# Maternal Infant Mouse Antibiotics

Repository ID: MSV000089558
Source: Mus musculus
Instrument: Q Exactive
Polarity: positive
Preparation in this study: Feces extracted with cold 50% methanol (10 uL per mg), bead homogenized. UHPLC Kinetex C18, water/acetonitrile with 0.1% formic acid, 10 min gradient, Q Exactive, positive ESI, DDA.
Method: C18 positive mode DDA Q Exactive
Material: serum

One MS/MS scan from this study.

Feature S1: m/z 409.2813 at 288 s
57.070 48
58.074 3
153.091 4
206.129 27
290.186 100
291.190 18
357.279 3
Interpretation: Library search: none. Formula candidates: C21H37N4O4+ 0.64; C18H38FN4O5+ 0.16. The first would be C21H36N4O4 as [M+H]+. Assuming C21H37N4O4+: assigned ions: 290.186 C16H24N3O2+, 206.129 C11H16N3O+, 153.091 C9H13O2+, 57.070 C4H9+.
